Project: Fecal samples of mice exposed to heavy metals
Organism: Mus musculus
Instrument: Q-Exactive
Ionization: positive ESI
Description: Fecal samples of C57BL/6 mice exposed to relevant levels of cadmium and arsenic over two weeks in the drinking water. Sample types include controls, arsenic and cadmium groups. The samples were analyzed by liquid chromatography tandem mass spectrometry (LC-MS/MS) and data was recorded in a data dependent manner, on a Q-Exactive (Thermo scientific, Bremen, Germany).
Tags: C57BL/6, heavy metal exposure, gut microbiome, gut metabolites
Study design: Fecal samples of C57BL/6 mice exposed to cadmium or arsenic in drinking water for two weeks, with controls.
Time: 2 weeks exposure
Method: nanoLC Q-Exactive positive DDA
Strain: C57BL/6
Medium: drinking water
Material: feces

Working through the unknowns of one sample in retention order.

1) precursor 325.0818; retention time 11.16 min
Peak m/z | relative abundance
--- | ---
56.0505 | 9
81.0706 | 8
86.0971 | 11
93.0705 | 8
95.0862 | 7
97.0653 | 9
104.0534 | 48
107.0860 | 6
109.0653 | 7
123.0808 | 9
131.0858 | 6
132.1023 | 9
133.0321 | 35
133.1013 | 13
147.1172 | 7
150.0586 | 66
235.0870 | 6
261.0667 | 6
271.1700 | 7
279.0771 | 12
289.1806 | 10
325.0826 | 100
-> Mass differences fit CH2O2 to 279.0771. Fragments with one fitting formula: 133.1013 C10H13+, 109.0653 C7H9O+, 107.0860 C8H11+, 97.0653 C6H9O+, 95.0862 C7H11+, 93.0705 C7H9+, 86.0971 C5H12N+, 81.0706 C6H9+, 56.0505 C3H6N+. Commonly read as 86.0971 (leucine or isoleucine immonium), though other structures fit. Ranked ion formulas (unconfirmed): C9H17N4O7S+ 0.27. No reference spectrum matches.

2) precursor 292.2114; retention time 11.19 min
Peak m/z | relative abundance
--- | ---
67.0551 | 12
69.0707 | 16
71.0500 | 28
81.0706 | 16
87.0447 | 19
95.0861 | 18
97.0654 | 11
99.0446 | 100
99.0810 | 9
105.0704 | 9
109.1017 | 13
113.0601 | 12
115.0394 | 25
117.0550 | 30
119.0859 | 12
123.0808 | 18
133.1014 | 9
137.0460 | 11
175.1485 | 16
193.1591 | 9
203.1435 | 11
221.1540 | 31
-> A weak lead: FA 14:1;O3, C14H26O5, [M+NH4]+.
Annotated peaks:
  67.0551: C5H7+
  69.0707: C5H9+
  71.0500: C4H7O+
  81.0706: C6H9+
  87.0447: C4H7O2+
  95.0861: C7H11+
  97.0654: C6H9O+
  99.0446: C5H7O2+
  99.0810: C6H11O+
  105.0704: C8H9+
  109.1017: C8H13+
  113.0601: C6H9O2+
  115.0394: C5H7O3+
  117.0550: C5H9O3+
  119.0859: C9H11+
  123.0808: C8H11O+
  133.1014: C10H13+
  175.1485: C13H19+
  193.1591: C13H21O+
  203.1435: C14H19O+
  221.1540: C14H21O2+

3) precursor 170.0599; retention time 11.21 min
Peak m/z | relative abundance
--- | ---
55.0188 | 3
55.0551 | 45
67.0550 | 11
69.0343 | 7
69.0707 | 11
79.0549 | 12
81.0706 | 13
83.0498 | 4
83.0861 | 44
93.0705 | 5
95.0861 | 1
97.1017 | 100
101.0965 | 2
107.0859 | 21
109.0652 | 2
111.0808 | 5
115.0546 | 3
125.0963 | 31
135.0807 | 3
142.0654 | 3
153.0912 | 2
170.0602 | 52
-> Best ion formula, uncertain: C11H8NO+. The call may need more than this one scan. Much of the strong signal is not assigned to this ion.

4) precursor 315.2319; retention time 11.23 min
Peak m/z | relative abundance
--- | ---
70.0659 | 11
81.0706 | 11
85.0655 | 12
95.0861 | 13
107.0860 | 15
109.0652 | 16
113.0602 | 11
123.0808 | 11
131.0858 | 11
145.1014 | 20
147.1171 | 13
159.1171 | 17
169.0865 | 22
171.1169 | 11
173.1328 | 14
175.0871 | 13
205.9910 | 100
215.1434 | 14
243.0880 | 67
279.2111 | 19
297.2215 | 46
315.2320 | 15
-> Mass differences fit H2O to 297.2215, 2 H2O to 279.2111. Fragments with one fitting formula: 173.1328 C13H17+, 171.1169 C13H15+, 159.1171 C12H15+, 147.1171 C11H15+, 145.1014 C11H13+, 131.0858 C10H11+, 113.0602 C6H9O2+, 109.0652 C7H9O+, 107.0860 C8H11+, 95.0861 C7H11+, 85.0655 C5H9O+, 81.0706 C6H9+, 70.0659 C4H8N+. No confident formula. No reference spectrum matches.

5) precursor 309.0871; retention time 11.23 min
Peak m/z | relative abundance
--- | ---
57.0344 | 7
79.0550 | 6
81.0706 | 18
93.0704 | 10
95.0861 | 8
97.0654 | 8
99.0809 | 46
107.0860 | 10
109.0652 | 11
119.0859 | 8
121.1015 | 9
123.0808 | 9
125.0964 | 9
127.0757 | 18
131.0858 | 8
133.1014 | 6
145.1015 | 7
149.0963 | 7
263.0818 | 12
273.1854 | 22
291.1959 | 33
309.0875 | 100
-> Mass differences fit CH2O2 to 263.0818. Fragments with one fitting formula: 145.1015 C11H13+, 133.1014 C10H13+, 131.0858 C10H11+, 121.1015 C9H13+, 119.0859 C9H11+, 109.0652 C7H9O+, 107.0860 C8H11+, 99.0809 C6H11O+, 97.0654 C6H9O+, 95.0861 C7H11+, 93.0704 C7H9+, 81.0706 C6H9+, 79.0550 C6H7+, 57.0344 C3H5O+. No confident formula. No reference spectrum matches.

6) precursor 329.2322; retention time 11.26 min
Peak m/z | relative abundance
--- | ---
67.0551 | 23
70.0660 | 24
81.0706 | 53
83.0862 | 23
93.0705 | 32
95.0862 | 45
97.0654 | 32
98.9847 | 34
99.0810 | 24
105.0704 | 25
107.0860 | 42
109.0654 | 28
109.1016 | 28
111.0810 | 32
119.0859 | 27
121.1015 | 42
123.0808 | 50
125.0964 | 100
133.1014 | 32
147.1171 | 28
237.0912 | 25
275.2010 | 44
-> Mass differences fit 3 H2O to 275.2010. Fragments with one fitting formula: 121.1015 C9H13+, 119.0859 C9H11+, 111.0810 C7H11O+, 109.1016 C8H13+, 109.0654 C7H9O+, 107.0860 C8H11+, 105.0704 C8H9+, 99.0810 C6H11O+, 97.0654 C6H9O+, 95.0862 C7H11+, 93.0705 C7H9+, 83.0862 C6H11+, 81.0706 C6H9+, 70.0660 C4H8N+, 67.0551 C5H7+. Commonly read as 70.0660 (proline immonium), though other structures fit. No confident formula. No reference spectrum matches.

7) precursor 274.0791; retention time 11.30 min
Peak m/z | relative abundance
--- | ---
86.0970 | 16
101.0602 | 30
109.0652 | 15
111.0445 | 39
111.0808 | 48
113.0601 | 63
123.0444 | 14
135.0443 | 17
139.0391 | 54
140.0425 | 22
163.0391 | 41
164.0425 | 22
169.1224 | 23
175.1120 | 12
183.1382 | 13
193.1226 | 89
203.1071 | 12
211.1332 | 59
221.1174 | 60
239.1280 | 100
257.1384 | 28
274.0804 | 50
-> Fragments with one fitting formula: 109.0652 C7H9O+, 101.0602 C5H9O2+. No confident formula. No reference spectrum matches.

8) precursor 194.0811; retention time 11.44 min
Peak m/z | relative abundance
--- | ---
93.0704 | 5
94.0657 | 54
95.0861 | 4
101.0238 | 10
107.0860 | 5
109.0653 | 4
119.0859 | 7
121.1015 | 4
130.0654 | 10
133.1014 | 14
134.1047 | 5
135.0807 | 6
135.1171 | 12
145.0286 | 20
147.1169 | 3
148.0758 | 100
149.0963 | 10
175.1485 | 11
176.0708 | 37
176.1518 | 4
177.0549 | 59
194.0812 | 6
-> Tentatively 4-Anilino-4-oxobutanoic acid, O=C(O)CCC(=O)Nc1ccccc1 (C10H11NO3, [M+H]+).
Annotated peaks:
  93.0704: C7H9+
  94.0657: C6H8N+
  95.0861: C7H11+
  101.0238: C4H5O3+
  107.0860: C8H11+
  119.0859: C9H11+
  130.0654: C9H8N+
  135.0807: C9H11O+
  145.0286: C9H5O2+
  148.0758: C9H10NO+
  176.0708: C10H10NO2+
  177.0549: C10H9O3+
  194.0812: C10H12NO3+ precursor
Structure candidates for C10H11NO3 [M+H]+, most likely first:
  4-Anilino-4-oxobutanoic acid, O=C(O)CCC(=O)Nc1ccccc1 0.67
  not listed 0.33

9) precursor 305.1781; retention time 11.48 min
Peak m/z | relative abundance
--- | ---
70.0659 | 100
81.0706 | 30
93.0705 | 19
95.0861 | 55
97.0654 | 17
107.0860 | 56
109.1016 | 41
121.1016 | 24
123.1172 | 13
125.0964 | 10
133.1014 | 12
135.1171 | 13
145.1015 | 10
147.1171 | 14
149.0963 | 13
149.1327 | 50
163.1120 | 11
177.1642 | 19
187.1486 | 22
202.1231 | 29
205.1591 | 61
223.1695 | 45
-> Fragments with one fitting formula: 149.1327 C11H17+, 147.1171 C11H15+, 145.1015 C11H13+, 135.1171 C10H15+, 133.1014 C10H13+, 123.1172 C9H15+, 121.1016 C9H13+, 109.1016 C8H13+, 107.0860 C8H11+, 97.0654 C6H9O+, 95.0861 C7H11+, 93.0705 C7H9+, 81.0706 C6H9+, 70.0659 C4H8N+. Commonly read as 70.0659 (proline immonium), though other structures fit. Ranked ion formulas (unconfirmed): C18H26ClN2+ 0.39. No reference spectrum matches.

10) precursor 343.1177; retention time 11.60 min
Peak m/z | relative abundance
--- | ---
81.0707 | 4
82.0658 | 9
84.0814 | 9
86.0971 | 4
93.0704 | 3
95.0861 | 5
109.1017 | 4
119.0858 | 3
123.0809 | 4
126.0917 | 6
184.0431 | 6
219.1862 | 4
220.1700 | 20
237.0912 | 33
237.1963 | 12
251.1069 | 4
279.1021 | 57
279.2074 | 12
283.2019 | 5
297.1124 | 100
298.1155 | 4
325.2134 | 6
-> Likely formula C19H18O6 ([M+H]+, ion C19H19O6+).
Annotated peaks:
  95.0861: C7H11+
  237.0912: C16H13O2+
  279.1021: C18H15O3+
  297.1124: C18H17O4+

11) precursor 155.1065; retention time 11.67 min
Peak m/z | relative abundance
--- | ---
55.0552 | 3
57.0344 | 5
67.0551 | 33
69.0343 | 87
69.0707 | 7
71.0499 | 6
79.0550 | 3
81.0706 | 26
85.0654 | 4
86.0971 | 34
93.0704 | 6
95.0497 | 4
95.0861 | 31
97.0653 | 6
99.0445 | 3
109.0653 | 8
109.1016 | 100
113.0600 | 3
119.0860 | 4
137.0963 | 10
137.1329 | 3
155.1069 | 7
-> Mass differences fit H2O to 137.0963, CH2O2 to 109.1016, C2H4O2 to 95.0861. Fragments with one fitting formula: 109.1016 C8H13+, 109.0653 C7H9O+, 97.0653 C6H9O+, 95.0861 C7H11+, 93.0704 C7H9+, 86.0971 C5H12N+, 81.0706 C6H9+, 71.0499 C4H7O+, 69.0707 C5H9+, 69.0343 C4H5O+, 67.0551 C5H7+. Commonly read as 86.0971 (leucine or isoleucine immonium), though other structures fit. No confident formula. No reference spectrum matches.

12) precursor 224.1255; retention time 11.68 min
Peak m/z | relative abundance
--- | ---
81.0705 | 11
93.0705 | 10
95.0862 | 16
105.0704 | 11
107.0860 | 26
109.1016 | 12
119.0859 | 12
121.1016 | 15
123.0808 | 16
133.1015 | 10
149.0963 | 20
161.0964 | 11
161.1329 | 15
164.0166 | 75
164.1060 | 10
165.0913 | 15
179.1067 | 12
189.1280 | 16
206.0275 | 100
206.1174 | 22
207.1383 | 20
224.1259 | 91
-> The ion is C10H19NNaO3+. Another ion of the same compound would help confirm this.

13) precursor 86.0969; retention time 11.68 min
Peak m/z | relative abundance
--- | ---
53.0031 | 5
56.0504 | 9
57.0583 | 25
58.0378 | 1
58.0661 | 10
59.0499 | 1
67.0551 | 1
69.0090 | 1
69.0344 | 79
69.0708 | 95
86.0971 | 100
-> Likely formula C5H11N ([M+H]+, ion C5H12N+).
Annotated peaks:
  56.0504: C3H6N+
  58.0661: C3H8N+
  69.0708: C5H9+
  86.0971: C5H12N+ precursor
Structure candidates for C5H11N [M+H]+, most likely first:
  pentan-2-imine, CCCC(C)=N 0.15
  Piperidine, C1CCNCC1 0.10
  not listed 0.75

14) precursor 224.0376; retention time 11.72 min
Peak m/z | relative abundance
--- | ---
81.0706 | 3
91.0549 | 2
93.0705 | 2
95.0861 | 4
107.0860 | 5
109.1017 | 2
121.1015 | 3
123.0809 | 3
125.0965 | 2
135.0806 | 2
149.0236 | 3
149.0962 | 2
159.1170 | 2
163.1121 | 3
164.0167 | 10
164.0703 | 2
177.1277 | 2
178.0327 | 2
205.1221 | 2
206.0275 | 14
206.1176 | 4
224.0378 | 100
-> Likely formula C10H9NO3S ([M+H]+, ion C10H10NO3S+).

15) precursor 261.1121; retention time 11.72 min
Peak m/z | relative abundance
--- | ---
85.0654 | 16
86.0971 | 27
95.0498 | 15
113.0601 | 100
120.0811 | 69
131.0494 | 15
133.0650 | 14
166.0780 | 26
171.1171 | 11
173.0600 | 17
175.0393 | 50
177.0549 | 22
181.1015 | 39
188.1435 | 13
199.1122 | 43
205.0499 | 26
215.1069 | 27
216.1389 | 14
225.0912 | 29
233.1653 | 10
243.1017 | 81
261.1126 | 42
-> Mass differences fit H2O to 243.1017, 2 H2O to 225.0912, CH2O2 to 215.1069, C4H8 to 205.0499. Fragments with one fitting formula: 171.1171 C13H15+, 120.0811 C8H10N+, 95.0498 C6H7O+, 86.0971 C5H12N+, 85.0654 C5H9O+. Commonly read as 120.0811 (phenylalanine immonium), 86.0971 (leucine or isoleucine immonium), though other structures fit. No confident formula. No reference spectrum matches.

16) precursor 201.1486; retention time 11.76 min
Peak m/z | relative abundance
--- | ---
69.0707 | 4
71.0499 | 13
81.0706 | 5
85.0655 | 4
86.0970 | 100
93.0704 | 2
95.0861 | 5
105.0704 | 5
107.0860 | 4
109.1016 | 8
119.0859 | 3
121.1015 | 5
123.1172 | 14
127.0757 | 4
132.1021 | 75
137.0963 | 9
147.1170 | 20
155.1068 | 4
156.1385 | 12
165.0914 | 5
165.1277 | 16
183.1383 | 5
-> Mass differences fit 2 H2O to 165.1277, 3 H2O to 147.1170. Fragments with one fitting formula: 123.1172 C9H15+, 109.1016 C8H13+, 81.0706 C6H9+, 71.0499 C4H7O+. No confident formula. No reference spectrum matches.

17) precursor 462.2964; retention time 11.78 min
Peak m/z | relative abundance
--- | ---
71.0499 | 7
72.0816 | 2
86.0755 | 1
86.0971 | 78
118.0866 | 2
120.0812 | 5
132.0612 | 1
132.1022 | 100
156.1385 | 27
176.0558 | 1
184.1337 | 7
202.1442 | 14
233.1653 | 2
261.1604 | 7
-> Likely formula C25H39N3O5 ([M+H]+, ion C25H40N3O5+).
Annotated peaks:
  71.0499: C4H7O+
  86.0971: C5H12N+
  120.0812: C8H10N+
  132.1022: C6H14NO2+
  156.1385: C9H18NO+
  184.1337: C10H18NO2+
  202.1442: C10H20NO3+
  261.1604: C15H21N2O2+

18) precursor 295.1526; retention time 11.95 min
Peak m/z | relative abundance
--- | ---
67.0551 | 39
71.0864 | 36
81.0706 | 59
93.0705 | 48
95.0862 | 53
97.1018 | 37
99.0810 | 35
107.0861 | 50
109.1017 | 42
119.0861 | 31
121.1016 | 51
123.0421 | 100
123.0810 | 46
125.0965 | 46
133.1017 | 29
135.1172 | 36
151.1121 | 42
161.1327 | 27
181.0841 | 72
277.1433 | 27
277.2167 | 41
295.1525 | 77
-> Best ion formula, uncertain: C14H24NaO5+. Another ion of the same compound would help confirm this.
Annotated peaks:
  67.0551: C5H7+
  71.0864: C5H11+
  81.0706: C6H9+
  93.0705: C7H9+
  95.0862: C7H11+
  97.1018: C7H13+
  99.0810: C6H11O+
  107.0861: C8H11+
  109.1017: C8H13+
  119.0861: C9H11+
  121.1016: C9H13+
  123.0421: C5H8NaO2+
  123.0810: C8H11O+
  125.0965: C8H13O+
  133.1017: C10H13+
  135.1172: C10H15+
  151.1121: C10H15O+
  161.1327: C12H17+
  181.0841: C8H14NaO3+
  277.1433: C14H22NaO4+
  295.1525: C14H24NaO5+ precursor

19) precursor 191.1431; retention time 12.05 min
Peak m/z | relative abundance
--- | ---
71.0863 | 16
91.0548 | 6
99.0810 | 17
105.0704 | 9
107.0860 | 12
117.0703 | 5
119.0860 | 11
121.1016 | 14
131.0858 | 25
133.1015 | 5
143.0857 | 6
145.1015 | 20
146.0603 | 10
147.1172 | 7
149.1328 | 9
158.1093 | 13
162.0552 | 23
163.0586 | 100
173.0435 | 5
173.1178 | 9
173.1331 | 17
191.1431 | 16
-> The ion is C13H19O+.
Annotated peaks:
  71.0863: C5H11+
  91.0548: C7H7+
  99.0810: C6H11O+
  105.0704: C8H9+
  107.0860: C8H11+
  117.0703: C9H9+
  119.0860: C9H11+
  121.1016: C9H13+
  131.0858: C10H11+
  133.1015: C10H13+
  143.0857: C11H11+
  145.1015: C11H13+
  147.1172: C11H15+
  149.1328: C11H17+
  158.1093: C12H14+•
  173.1331: C13H17+
  191.1431: C13H19O+ precursor

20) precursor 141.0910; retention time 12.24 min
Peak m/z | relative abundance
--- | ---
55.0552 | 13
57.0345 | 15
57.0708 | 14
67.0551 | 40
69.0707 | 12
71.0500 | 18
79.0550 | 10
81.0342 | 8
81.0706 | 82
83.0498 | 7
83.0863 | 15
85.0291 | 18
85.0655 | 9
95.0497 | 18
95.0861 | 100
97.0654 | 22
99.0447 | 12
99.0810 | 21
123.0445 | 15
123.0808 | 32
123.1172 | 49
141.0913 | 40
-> Likely formula C8H12O2 ([M+H]+, ion C8H13O2+).
Annotated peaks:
  55.0552: C4H7+
  57.0345: C3H5O+
  57.0708: C4H9+
  67.0551: C5H7+
  69.0707: C5H9+
  71.0500: C4H7O+
  79.0550: C6H7+
  81.0342: C5H5O+
  81.0706: C6H9+
  83.0498: C5H7O+
  83.0863: C6H11+
  85.0291: C4H5O2+
  85.0655: C5H9O+
  95.0497: C6H7O+
  95.0861: C7H11+
  97.0654: C6H9O+
  99.0447: C5H7O2+
  99.0810: C6H11O+
  123.0808: C8H11O+
  141.0913: C8H13O2+ precursor

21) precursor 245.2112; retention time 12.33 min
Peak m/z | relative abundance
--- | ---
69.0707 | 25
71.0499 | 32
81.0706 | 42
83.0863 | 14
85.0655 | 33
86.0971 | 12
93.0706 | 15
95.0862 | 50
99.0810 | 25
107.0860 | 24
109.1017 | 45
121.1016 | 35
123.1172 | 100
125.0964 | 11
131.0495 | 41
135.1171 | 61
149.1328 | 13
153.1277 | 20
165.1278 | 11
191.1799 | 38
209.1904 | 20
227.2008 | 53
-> Mass differences fit H2O to 227.2008, 2 H2O to 209.1904, 3 H2O to 191.1799. Fragments with one fitting formula: 99.0810 C6H11O+, 85.0655 C5H9O+, 83.0863 C6H11+, 71.0499 C4H7O+, 69.0707 C5H9+. No confident formula. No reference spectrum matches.

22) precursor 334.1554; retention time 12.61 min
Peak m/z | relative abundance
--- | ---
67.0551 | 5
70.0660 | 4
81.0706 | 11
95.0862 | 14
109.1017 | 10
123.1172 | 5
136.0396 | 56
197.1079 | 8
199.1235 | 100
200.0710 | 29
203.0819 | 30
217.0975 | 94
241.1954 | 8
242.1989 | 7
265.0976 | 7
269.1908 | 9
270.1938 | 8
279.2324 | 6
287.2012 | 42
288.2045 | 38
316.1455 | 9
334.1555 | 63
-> [M+H]+ of C20H19N3O2; probably Tilivalline, O=C1c2cccc(O)c2NC(c2c[nH]c3ccccc23)C2CCCN12 or a near isomer.
Annotated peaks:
  67.0551: C5H7+
  70.0660: C4H8N+
  81.0706: C6H9+
  95.0862: C7H11+
  109.1017: C8H13+
  136.0396: C7H6NO2+
  197.1079: C13H13N2+
  199.1235: C13H15N2+
  200.0710: C12H10NO2+
  203.0819: C11H11N2O2+
  217.0975: C12H13N2O2+
  265.0976: C16H13N2O2+
  316.1455: C20H18N3O+
  334.1555: C20H20N3O2+ precursor
Structure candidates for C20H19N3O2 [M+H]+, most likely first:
  Tilivalline, O=C1c2cccc(O)c2NC(c2c[nH]c3ccccc23)C2CCCN12 0.37
  not listed 0.63
